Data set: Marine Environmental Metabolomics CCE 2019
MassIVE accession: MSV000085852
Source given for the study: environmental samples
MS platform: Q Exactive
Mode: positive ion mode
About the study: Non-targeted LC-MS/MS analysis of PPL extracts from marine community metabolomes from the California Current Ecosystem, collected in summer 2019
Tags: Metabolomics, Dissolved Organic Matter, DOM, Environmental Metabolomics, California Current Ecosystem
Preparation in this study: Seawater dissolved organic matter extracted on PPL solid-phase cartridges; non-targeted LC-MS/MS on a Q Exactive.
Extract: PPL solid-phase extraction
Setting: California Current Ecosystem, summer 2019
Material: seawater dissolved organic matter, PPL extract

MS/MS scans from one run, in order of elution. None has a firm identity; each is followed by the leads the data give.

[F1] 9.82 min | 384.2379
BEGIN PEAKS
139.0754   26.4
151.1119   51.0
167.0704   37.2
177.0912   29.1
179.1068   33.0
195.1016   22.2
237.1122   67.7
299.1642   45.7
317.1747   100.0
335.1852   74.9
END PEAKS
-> Ion C20H34NO6+, likely [M+NH4]+ of C20H30O6; structure open.
Peaks: 237.1122 = C13H17O4+ | 195.1016 = C11H15O3+ | 179.1068 = C11H15O2+ | 177.0912 = C11H13O2+ | 167.0704 = C9H11O3+ | 151.1119 = C10H15O+ | 139.0754 = C8H11O2+

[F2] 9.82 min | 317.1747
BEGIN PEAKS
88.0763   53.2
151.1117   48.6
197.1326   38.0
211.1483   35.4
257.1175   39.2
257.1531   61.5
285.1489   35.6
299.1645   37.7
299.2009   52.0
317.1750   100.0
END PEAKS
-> Composition C19H25O4+; not identified further.
Peaks: 317.1750 = precursor | 299.1645 = C19H23O3+ (H2O lost) | 285.1489 = C18H21O3+ (CH4O lost) | 257.1175 = C16H17O3+ (C3H8O lost) | 211.1483 = C16H19+ | 197.1326 = C15H17+ | 151.1117 = C10H15O+

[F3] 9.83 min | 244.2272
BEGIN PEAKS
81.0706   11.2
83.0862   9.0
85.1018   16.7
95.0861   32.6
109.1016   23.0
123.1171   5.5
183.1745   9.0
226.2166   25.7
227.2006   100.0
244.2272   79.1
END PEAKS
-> Tentatively N-lauroylethanolamine, CCCCCCCCCCCC(=O)NCCO or a related isomer (C14H29NO2, [M+H]+).
Structure candidates for C14H29NO2 [M+H]+, most likely first: 52% N-lauroylethanolamine, CCCCCCCCCCCC(=O)NCCO | 11% N-(3-hydroxypropyl)undecanamide, CCCCCCCCCCC(=O)NCCCO | 5% 2-aminoethyl dodecanoate, CCCCCCCCCCCC(=O)OCCN | 32% none of these
Peaks: 244.2272 = precursor | 227.2006 = C14H27O2+ (NH3 lost) | 226.2166 = C14H28NO+ (H2O lost) | 183.1745 = C12H23O+ (C2H7NO lost) | 123.1171 = C9H15+ | 109.1016 = C8H13+ | 95.0861 = C7H11+ | 85.1018 = C6H13+ | 83.0862 = C6H11+ | 81.0706 = C6H9+

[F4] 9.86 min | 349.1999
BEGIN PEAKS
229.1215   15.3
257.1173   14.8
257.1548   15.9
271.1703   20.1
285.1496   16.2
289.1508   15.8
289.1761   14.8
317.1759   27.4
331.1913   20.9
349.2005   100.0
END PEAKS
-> Ion C20H29O5+, likely [M+H]+ of C20H28O5; structure open.
Peaks: 349.2005 = precursor | 331.1913 = C20H27O4+ (H2O lost) | 317.1759 = C19H25O4+ (CH4O lost) | 285.1496 = C18H21O3+ (C2H8O2 lost) | 271.1703 = C18H23O2+ (C2H6O3 lost) | 257.1548 = C17H21O2+ (C3H8O3 lost)

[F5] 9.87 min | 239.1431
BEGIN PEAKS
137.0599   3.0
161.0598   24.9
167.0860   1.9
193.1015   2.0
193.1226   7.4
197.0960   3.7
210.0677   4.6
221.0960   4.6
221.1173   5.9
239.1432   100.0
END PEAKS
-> Tentative composition C17H19O+. A better scan would help confirm this.

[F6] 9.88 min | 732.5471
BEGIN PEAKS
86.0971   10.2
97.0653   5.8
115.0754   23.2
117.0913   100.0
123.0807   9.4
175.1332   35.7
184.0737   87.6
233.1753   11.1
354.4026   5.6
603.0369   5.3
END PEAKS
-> Low-mass fragments fit 123.0807 C8H11O+, 117.0913 C6H13O2+, 115.0754 C6H11O2+, 97.0653 C6H9O+, 86.0971 C5H12N+.

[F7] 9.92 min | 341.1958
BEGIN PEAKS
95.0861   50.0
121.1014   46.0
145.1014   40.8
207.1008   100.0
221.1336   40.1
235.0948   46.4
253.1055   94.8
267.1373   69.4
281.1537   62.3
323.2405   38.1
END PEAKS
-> Tentative composition C18H29O6+.
Peaks: 221.1336 = C17H17+ | 145.1014 = C11H13+ | 121.1014 = C9H13+ | 95.0861 = C7H11+

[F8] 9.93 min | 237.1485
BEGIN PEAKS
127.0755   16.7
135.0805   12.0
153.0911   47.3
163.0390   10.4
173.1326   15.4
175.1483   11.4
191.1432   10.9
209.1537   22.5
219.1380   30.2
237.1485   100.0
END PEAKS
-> Ion C14H21O3+, likely [M+H]+ of C14H20O3; structure open.
Peaks: 237.1485 = precursor | 219.1380 = C14H19O2+ (H2O lost) | 209.1537 = C13H21O2+ (CO lost) | 191.1432 = C13H19O+ (CH2O2 lost) | 175.1483 = C13H19+ (CH2O3 lost) | 173.1326 = C13H17+ (CH2O2 + H2O lost) | 153.0911 = C9H13O2+ (C5H8O lost) | 135.0805 = C9H11O+ | 127.0755 = C7H11O2+

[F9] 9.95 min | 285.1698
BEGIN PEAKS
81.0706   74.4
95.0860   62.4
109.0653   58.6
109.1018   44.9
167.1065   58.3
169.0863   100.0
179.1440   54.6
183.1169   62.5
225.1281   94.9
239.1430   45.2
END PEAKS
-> Ion C15H25O5+, likely [M+H]+ of C15H24O5; structure open.
Peaks: 183.1169 = C14H15+ | 179.1440 = C12H19O+ | 169.0863 = C9H13O3+ | 167.1065 = C10H15O2+ | 109.1018 = C8H13+ | 109.0653 = C7H9O+ | 95.0860 = C7H11+ | 81.0706 = C6H9+

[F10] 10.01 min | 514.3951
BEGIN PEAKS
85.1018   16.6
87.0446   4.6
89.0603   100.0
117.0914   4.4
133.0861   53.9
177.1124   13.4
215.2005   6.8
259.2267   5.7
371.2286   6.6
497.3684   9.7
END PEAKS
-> [M+NH4]+ of C25H52O9; best candidate, uncertain: CCCCCCCCCOCCOCCOCCOCCOCCOCCOCCOCCO.
Structure candidates for C25H52O9 [M+NH4]+, most likely first: 64% CCCCCCCCCOCCOCCOCCOCCOCCOCCOCCOCCO | 36% none of these
Peaks: 371.2286 = C16H35O9+ | 259.2267 = C15H31O3+ | 215.2005 = C13H27O2+ | 177.1124 = C8H17O4+ | 133.0861 = C6H13O3+ | 117.0914 = C6H13O2+ | 89.0603 = C4H9O2+ | 87.0446 = C4H7O2+ | 85.1018 = C6H13+

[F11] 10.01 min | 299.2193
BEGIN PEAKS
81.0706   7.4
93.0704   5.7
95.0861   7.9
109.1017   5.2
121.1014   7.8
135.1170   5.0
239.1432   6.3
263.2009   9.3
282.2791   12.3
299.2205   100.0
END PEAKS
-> Low-mass fragments fit 95.0861 C7H11+, 93.0704 C7H9+, 81.0706 C6H9+.

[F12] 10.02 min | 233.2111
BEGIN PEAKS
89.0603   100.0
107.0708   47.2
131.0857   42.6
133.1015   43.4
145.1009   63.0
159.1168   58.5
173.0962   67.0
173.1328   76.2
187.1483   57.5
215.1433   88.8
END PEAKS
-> Tentatively 2-(2-nonoxyethoxy)ethanol, CCCCCCCCCOCCOCCO or a related isomer (C13H28O3, [M+H]+). Some main peaks are unassigned, so the spectrum may be mixed.

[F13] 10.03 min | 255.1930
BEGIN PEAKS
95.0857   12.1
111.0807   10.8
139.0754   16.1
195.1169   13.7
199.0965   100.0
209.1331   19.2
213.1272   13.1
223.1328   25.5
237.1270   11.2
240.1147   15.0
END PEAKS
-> Tentative composition C13H28NaO3+. Another ion of the same compound would help confirm this.

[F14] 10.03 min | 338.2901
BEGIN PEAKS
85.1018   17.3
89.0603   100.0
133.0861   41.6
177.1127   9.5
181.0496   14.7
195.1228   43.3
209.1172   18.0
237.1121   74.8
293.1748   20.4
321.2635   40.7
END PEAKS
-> Tentatively 2-[2-[2-(2-nonoxyethoxy)ethoxy]ethoxy]ethanol, CCCCCCCCCOCCOCCOCCOCCO or a related isomer (C17H36O5, [M+NH4]+).
Structure candidates for C17H36O5 [M+NH4]+, most likely first: 18% 2-[2-[2-(2-nonoxyethoxy)ethoxy]ethoxy]ethanol, CCCCCCCCCOCCOCCOCCOCCO | 82% none of these
Peaks: 195.1228 = C8H19O5+ | 85.1018 = C6H13+

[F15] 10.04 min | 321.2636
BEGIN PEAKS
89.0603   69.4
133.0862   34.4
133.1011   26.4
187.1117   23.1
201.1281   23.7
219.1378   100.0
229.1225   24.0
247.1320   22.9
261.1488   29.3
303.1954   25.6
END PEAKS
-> Composition C17H37O5+; not identified further. A better scan would help confirm this.
